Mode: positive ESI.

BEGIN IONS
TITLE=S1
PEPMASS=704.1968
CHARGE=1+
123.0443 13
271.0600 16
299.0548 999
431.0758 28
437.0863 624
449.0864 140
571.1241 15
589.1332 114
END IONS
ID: Formula candidates: C36H34NO14+ 0.50. Assuming C36H34NO14+: assigned ions: 589.1332 C31H25O12+, 449.0864 C24H17O9+, 437.0863 C23H17O9+, 299.0548 C16H11O6+. Eluted at 265 s.

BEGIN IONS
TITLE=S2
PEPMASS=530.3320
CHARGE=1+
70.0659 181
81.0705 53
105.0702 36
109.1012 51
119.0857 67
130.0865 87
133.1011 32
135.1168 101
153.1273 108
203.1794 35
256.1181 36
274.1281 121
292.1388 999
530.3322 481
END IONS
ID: Ion C27H48NO9+, likely [M+H]+ of C27H47NO9; structure open. Class: Fatty Acyls. A better scan would help confirm this. Eluted at 273 s.
Peak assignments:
m/z 530.3322 C27H48NO9+ precursor
m/z 292.1388 C12H22NO7+
m/z 274.1281 C12H20NO6+
m/z 153.1273 C10H17O+
m/z 135.1168 C10H15+
m/z 130.0865 C6H12NO2+
m/z 119.0857 C9H11+
m/z 109.1012 C8H13+
m/z 81.0705 C6H9+
m/z 70.0659 C4H8N+

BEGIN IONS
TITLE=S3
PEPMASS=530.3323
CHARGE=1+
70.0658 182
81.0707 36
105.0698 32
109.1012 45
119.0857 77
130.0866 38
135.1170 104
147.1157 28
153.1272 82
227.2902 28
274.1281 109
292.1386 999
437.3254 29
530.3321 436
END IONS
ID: Ion C27H48NO9+, likely [M+H]+ of C27H47NO9; structure open. A better scan would help confirm this. Eluted at 274 s.
Peak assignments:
m/z 530.3321 C27H48NO9+ precursor
m/z 292.1386 C12H22NO7+
m/z 274.1281 C12H20NO6+
m/z 153.1272 C10H17O+
m/z 135.1170 C10H15+
m/z 119.0857 C9H11+
m/z 109.1012 C8H13+
m/z 70.0658 C4H8N+

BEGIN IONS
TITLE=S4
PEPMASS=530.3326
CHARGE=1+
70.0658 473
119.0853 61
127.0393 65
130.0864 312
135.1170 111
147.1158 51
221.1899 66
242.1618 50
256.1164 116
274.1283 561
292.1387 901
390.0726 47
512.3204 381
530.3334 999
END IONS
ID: Ion formula probably C27H48NO9+. Eluted at 287 s.
Peak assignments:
m/z 530.3334 C27H48NO9+ precursor
m/z 292.1387 C12H22NO7+
m/z 274.1283 C12H20NO6+
m/z 221.1899 C15H25O+
m/z 135.1170 C10H15+
m/z 130.0864 C6H12NO2+
m/z 127.0393 C6H7O3+
m/z 119.0853 C9H11+
m/z 70.0658 C4H8N+

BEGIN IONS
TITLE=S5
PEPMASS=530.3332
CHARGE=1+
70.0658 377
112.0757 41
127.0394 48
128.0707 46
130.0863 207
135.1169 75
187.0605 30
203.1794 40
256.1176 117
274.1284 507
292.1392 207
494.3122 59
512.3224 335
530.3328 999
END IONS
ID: Ion formula probably C27H48NO9+. Eluted at 294 s.
Peak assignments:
m/z 530.3328 C27H48NO9+ precursor
m/z 512.3224 C27H46NO8+ (H2O lost)
m/z 494.3122 C27H44NO7+ (2 H2O lost)
m/z 292.1392 C12H22NO7+
m/z 274.1284 C12H20NO6+
m/z 256.1176 C12H18NO5+
m/z 203.1794 C15H23+
m/z 187.0605 C8H11O5+
m/z 135.1169 C10H15+
m/z 130.0863 C6H12NO2+
m/z 128.0707 C6H10NO2+
m/z 127.0394 C6H7O3+
m/z 112.0757 C6H10NO+
m/z 70.0658 C4H8N+

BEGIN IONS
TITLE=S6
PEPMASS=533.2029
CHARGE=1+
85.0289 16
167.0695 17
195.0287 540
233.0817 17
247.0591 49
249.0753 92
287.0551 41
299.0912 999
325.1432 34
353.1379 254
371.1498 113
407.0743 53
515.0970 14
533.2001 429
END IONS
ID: Ion formula probably C27H33O11+. A better scan would help confirm this. Eluted at 298 s.
Peak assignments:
m/z 533.2001 C27H33O11+ precursor
m/z 371.1498 C21H23O6+
m/z 353.1379 C21H21O5+
m/z 299.0912 C17H15O5+
m/z 287.0551 C15H11O6+
m/z 249.0753 C13H13O5+
m/z 195.0287 C9H7O5+

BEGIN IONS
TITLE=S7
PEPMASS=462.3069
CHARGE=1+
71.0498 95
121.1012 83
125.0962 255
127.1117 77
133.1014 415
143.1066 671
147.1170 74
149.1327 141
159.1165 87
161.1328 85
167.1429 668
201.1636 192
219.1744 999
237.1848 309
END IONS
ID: Ion C23H44NO8+, likely [M+NH4]+ of C23H40O8; structure open. Eluted at 301 s.
Peak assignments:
m/z 237.1848 C15H25O2+
m/z 219.1744 C15H23O+
m/z 201.1636 C15H21+
m/z 167.1429 C11H19O+
m/z 161.1328 C12H17+
m/z 159.1165 C12H15+
m/z 149.1327 C11H17+
m/z 147.1170 C11H15+
m/z 143.1066 C8H15O2+
m/z 133.1014 C10H13+
m/z 127.1117 C8H15O+
m/z 125.0962 C8H13O+
m/z 121.1012 C9H13+
m/z 71.0498 C4H7O+

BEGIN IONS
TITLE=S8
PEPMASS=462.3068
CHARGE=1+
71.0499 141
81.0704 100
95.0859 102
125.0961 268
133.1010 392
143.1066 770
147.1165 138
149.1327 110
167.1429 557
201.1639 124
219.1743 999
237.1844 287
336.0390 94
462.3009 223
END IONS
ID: Ion C23H44NO8+, likely [M+NH4]+ of C23H40O8; structure open. Eluted at 303 s.
Peak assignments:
m/z 237.1844 C15H25O2+
m/z 219.1743 C15H23O+
m/z 201.1639 C15H21+
m/z 167.1429 C11H19O+
m/z 149.1327 C11H17+
m/z 147.1165 C11H15+
m/z 143.1066 C8H15O2+
m/z 133.1010 C10H13+
m/z 125.0961 C8H13O+
m/z 95.0859 C7H11+
m/z 81.0704 C6H9+
m/z 71.0499 C4H7O+

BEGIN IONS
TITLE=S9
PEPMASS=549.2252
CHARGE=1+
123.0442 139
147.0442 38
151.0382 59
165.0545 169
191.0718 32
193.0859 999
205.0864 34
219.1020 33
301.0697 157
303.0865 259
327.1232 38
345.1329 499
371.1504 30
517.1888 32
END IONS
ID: Ion formula probably C30H33N2O8+. This ion alone may not settle the call. Eluted at 304 s.
Peak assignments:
m/z 345.1329 C19H21O6+
m/z 303.0865 C16H15O6+
m/z 193.0859 C11H13O3+
m/z 165.0545 C9H9O3+
m/z 123.0442 C7H7O2+

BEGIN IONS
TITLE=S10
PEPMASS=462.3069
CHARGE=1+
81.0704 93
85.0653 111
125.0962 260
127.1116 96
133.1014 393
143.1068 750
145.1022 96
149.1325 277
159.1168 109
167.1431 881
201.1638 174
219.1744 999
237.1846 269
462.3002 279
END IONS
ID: Ion C23H44NO8+, likely [M+NH4]+ of C23H40O8; structure open. Eluted at 304 s.
Peak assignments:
m/z 237.1846 C15H25O2+
m/z 219.1744 C15H23O+
m/z 201.1638 C15H21+
m/z 167.1431 C11H19O+
m/z 159.1168 C12H15+
m/z 149.1325 C11H17+
m/z 145.1022 C11H13+
m/z 143.1068 C8H15O2+
m/z 133.1014 C10H13+
m/z 127.1116 C8H15O+
m/z 125.0962 C8H13O+
m/z 85.0653 C5H9O+
m/z 81.0704 C6H9+

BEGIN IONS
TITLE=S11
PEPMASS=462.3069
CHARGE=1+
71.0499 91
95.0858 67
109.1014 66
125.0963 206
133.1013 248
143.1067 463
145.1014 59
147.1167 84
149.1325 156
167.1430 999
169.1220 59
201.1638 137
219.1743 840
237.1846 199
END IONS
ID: Ion C23H44NO8+, likely [M+NH4]+ of C23H40O8; structure open. Eluted at 305 s.
Peak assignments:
m/z 237.1846 C15H25O2+
m/z 219.1743 C15H23O+
m/z 201.1638 C15H21+
m/z 169.1220 C10H17O2+
m/z 167.1430 C11H19O+
m/z 149.1325 C11H17+
m/z 147.1167 C11H15+
m/z 145.1014 C11H13+
m/z 143.1067 C8H15O2+
m/z 133.1013 C10H13+
m/z 125.0963 C8H13O+
m/z 109.1014 C8H13+
m/z 95.0858 C7H11+
m/z 71.0499 C4H7O+

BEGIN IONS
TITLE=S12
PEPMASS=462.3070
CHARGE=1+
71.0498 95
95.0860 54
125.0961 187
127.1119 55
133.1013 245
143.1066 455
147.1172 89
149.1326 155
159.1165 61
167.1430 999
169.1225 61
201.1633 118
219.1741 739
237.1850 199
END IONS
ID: Ion C23H44NO8+, likely [M+NH4]+ of C23H40O8; structure open. Eluted at 306 s.
Peak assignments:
m/z 237.1850 C15H25O2+
m/z 219.1741 C15H23O+
m/z 169.1225 C10H17O2+
m/z 167.1430 C11H19O+
m/z 159.1165 C12H15+
m/z 149.1326 C11H17+
m/z 147.1172 C11H15+
m/z 143.1066 C8H15O2+
m/z 133.1013 C10H13+
m/z 127.1119 C8H15O+
m/z 125.0961 C8H13O+
m/z 95.0860 C7H11+
m/z 71.0498 C4H7O+

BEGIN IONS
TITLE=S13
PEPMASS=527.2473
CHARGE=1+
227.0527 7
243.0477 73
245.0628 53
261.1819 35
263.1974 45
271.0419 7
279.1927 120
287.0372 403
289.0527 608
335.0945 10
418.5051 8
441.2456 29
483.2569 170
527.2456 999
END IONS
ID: Ion C24H40NaO11+, likely [M+Na]+ of C24H40O11; structure open. Eluted at 308 s.
Peak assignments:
m/z 527.2456 C24H40NaO11+ precursor
m/z 483.2569 C23H40NaO9+ (CO2 lost)
m/z 441.2456 C21H38NaO8+ (C3H2O3 lost)
m/z 289.0527 C9H14NaO9+
m/z 287.0372 C9H12NaO9+
m/z 279.1927 C15H28NaO3+
m/z 245.0628 C8H14NaO7+
m/z 243.0477 C8H12NaO7+

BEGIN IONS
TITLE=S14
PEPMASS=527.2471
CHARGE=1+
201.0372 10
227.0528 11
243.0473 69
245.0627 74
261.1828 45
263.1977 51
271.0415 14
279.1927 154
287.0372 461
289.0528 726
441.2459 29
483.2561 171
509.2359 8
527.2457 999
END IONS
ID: Ion C24H40NaO11+, likely [M+Na]+ of C24H40O11; structure open. Eluted at 308 s.
Peak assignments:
m/z 527.2457 C24H40NaO11+ precursor
m/z 483.2561 C23H40NaO9+ (CO2 lost)
m/z 289.0528 C9H14NaO9+
m/z 287.0372 C9H12NaO9+
m/z 279.1927 C15H28NaO3+
m/z 263.1977 C15H28NaO2+
m/z 261.1828 C15H26NaO2+
m/z 245.0627 C8H14NaO7+
m/z 243.0473 C8H12NaO7+

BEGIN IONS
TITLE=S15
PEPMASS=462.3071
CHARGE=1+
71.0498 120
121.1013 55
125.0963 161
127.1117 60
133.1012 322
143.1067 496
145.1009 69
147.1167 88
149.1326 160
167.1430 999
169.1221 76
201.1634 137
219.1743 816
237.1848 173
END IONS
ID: Ion C23H44NO8+, likely [M+NH4]+ of C23H40O8; structure open. Eluted at 309 s.
Peak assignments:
m/z 237.1848 C15H25O2+
m/z 219.1743 C15H23O+
m/z 201.1634 C15H21+
m/z 169.1221 C10H17O2+
m/z 167.1430 C11H19O+
m/z 149.1326 C11H17+
m/z 147.1167 C11H15+
m/z 145.1009 C11H13+
m/z 143.1067 C8H15O2+
m/z 133.1012 C10H13+
m/z 127.1117 C8H15O+
m/z 125.0963 C8H13O+
m/z 121.1013 C9H13+
m/z 71.0498 C4H7O+

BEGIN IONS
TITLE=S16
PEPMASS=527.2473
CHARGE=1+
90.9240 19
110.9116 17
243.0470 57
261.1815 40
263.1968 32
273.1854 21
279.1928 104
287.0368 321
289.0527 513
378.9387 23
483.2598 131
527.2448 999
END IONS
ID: Ion C24H40NaO11+, likely [M+Na]+ of C24H40O11; structure open. Eluted at 309 s.
Peak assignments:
m/z 527.2448 C24H40NaO11+ precursor
m/z 483.2598 C23H40NaO9+ (CO2 lost)
m/z 289.0527 C9H14NaO9+
m/z 287.0368 C9H12NaO9+
m/z 279.1928 C15H28NaO3+
m/z 273.1854 C18H25O2+

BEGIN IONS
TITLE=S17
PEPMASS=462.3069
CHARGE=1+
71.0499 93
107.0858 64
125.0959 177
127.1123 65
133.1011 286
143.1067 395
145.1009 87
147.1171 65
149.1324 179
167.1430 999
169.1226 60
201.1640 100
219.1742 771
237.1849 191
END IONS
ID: Ion C23H44NO8+, likely [M+NH4]+ of C23H40O8; structure open. Eluted at 310 s.
Peak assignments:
m/z 237.1849 C15H25O2+
m/z 219.1742 C15H23O+
m/z 201.1640 C15H21+
m/z 169.1226 C10H17O2+
m/z 167.1430 C11H19O+
m/z 149.1324 C11H17+
m/z 147.1171 C11H15+
m/z 145.1009 C11H13+
m/z 143.1067 C8H15O2+
m/z 133.1011 C10H13+
m/z 127.1123 C8H15O+
m/z 125.0959 C8H13O+
m/z 107.0858 C8H11+
m/z 71.0499 C4H7O+

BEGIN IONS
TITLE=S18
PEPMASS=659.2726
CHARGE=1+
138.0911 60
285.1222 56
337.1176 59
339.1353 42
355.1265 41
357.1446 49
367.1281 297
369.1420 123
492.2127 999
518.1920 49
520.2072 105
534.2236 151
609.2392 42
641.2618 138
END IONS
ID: Ion formula probably C35H39N4O9+. Eluted at 311 s.
Peak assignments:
m/z 641.2618 C35H37N4O8+ (H2O lost)
m/z 609.2392 C34H33N4O7+ (CH6O2 lost)
m/z 534.2236 C29H32N3O7+
m/z 520.2072 C28H30N3O7+
m/z 518.1920 C28H28N3O7+
m/z 492.2127 C27H30N3O6+
m/z 369.1420 C15H21N4O7+
m/z 357.1446 C19H21N2O5+
m/z 355.1265 C14H19N4O7+
m/z 339.1353 C19H19N2O4+
m/z 337.1176 C19H17N2O4+
m/z 138.0911 C8H12NO+

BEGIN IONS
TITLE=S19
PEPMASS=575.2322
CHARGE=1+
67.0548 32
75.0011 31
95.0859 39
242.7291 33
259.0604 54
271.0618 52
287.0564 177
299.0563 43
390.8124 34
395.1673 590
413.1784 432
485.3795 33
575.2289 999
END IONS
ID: Fragments with one fitting formula: 95.0859 C7H11+, 67.0548 C5H7+. Eluted at 312 s.

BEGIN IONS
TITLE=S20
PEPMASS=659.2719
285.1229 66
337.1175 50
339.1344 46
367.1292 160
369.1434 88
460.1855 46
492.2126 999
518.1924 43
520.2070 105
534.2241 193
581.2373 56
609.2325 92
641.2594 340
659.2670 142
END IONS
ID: Ion formula probably C35H39N4O9+. Eluted at 314 s.
Peak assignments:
m/z 659.2670 C35H39N4O9+ precursor
m/z 641.2594 C35H37N4O8+ (H2O lost)
m/z 534.2241 C29H32N3O7+
m/z 520.2070 C28H30N3O7+
m/z 518.1924 C28H28N3O7+
m/z 492.2126 C27H30N3O6+
m/z 367.1292 C20H19N2O5+
m/z 339.1344 C19H19N2O4+
m/z 285.1229 C16H17N2O3+

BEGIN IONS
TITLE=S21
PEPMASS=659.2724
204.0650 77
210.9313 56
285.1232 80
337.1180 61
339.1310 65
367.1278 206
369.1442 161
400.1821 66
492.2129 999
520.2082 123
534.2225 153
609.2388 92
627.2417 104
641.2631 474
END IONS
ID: Ion formula probably C35H39N4O9+. Eluted at 314 s.
Peak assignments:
m/z 641.2631 C35H37N4O8+ (H2O lost)
m/z 609.2388 C34H33N4O7+ (CH6O2 lost)
m/z 534.2225 C29H32N3O7+
m/z 520.2082 C28H30N3O7+
m/z 492.2129 C27H30N3O6+
m/z 400.1821 C28H22N3+
m/z 369.1442 C20H21N2O5+
m/z 339.1310 C14H19N4O6+
m/z 337.1180 C19H17N2O4+
m/z 285.1232 C16H17N2O3+

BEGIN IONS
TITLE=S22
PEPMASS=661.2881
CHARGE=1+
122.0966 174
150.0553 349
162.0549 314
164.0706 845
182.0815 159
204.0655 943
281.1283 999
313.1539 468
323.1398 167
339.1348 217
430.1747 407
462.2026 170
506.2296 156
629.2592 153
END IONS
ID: Ion C35H41N4O9+, likely [M+H]+ of C35H40N4O9; structure open. A better scan would help confirm this. Eluted at 316 s.
Peak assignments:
m/z 629.2592 C34H37N4O8+ (CH4O lost)
m/z 506.2296 C28H32N3O6+
m/z 462.2026 C26H28N3O5+
m/z 430.1747 C22H26N2O7+•
m/z 339.1348 C19H19N2O4+
m/z 323.1398 C19H19N2O3+
m/z 313.1539 C15H23NO6+•
m/z 281.1283 C17H17N2O2+
m/z 204.0655 C11H10NO3+
m/z 182.0815 C9H12NO3+
m/z 164.0706 C9H10NO2+
m/z 162.0549 C9H8NO2+
m/z 150.0553 C8H8NO2+
m/z 122.0966 C8H12N+

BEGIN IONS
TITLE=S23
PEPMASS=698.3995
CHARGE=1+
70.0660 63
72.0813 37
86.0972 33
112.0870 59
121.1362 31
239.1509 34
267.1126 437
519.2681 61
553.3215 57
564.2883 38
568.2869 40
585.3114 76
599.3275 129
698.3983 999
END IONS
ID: Fragments with one fitting formula: 112.0870 C5H10N3+, 86.0972 C5H12N+, 72.0813 C4H10N+, 70.0660 C4H8N+. Eluted at 317 s.

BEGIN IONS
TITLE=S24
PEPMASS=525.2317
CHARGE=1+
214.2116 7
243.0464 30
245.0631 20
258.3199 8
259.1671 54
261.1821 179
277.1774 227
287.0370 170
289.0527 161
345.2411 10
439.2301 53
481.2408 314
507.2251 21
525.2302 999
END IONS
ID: Ion C24H38NaO11+, likely [M+Na]+ of C24H38O11; structure open. Eluted at 318 s.
Peak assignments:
m/z 525.2302 C24H38NaO11+ precursor
m/z 481.2408 C23H38NaO9+ (CO2 lost)
m/z 439.2301 C21H36NaO8+ (C3H2O3 lost)
m/z 289.0527 C9H14NaO9+
m/z 287.0370 C9H12NaO9+
m/z 277.1774 C15H26NaO3+
m/z 261.1821 C15H26NaO2+
m/z 259.1671 C15H24NaO2+
m/z 245.0631 C8H14NaO7+

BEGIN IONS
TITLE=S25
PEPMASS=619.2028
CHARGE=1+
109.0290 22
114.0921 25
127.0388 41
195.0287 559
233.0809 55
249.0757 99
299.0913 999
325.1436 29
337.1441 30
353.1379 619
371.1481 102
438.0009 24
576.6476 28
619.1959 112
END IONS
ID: Ion formula probably C30H35O14+. A better scan would help confirm this. Eluted at 319 s.
Peak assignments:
m/z 371.1481 C21H23O6+
m/z 353.1379 C21H21O5+
m/z 299.0913 C17H15O5+
m/z 249.0757 C13H13O5+
m/z 233.0809 C13H13O4+
m/z 195.0287 C9H7O5+
m/z 127.0388 C6H7O3+

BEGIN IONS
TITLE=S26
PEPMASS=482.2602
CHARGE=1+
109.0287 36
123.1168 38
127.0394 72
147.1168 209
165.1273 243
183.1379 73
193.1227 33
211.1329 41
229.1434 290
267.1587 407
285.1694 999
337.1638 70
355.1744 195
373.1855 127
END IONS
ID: Ion formula probably C21H40NO11+. Eluted at 319 s.
Peak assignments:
m/z 373.1855 C18H29O8+
m/z 355.1744 C18H27O7+
m/z 285.1694 C15H25O5+
m/z 229.1434 C12H21O4+
m/z 211.1329 C12H19O3+
m/z 183.1379 C11H19O2+
m/z 165.1273 C11H17O+
m/z 147.1168 C11H15+
m/z 127.0394 C6H7O3+

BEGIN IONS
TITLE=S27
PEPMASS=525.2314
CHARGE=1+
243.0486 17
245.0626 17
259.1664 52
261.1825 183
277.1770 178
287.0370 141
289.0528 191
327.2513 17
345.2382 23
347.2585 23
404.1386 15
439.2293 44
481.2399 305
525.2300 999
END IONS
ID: Ion C24H38NaO11+, likely [M+Na]+ of C24H38O11; structure open. Eluted at 319 s.
Peak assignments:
m/z 525.2300 C24H38NaO11+ precursor
m/z 481.2399 C23H38NaO9+ (CO2 lost)
m/z 439.2293 C21H36NaO8+ (C3H2O3 lost)
m/z 289.0528 C9H14NaO9+
m/z 287.0370 C9H12NaO9+
m/z 277.1770 C15H26NaO3+
m/z 261.1825 C15H26NaO2+
m/z 259.1664 C15H24NaO2+
m/z 243.0486 C8H12NaO7+

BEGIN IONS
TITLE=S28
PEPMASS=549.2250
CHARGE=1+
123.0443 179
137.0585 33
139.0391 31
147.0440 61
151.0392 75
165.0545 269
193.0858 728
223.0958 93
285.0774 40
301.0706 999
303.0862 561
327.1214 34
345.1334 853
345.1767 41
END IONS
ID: Formula candidates: C33H34NaO6+ 0.16. Eluted at 320 s.

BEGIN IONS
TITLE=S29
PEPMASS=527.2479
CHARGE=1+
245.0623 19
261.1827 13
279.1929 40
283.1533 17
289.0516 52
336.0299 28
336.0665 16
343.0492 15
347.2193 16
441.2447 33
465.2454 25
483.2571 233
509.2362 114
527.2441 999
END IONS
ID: Formula candidates: C25H36N4NaO7+ 0.11. Eluted at 321 s.

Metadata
Sample origin: Tephrosia virginiana
Instrument: Orbitrap Fusion
Setting: botanical garden, adult live plants
Project: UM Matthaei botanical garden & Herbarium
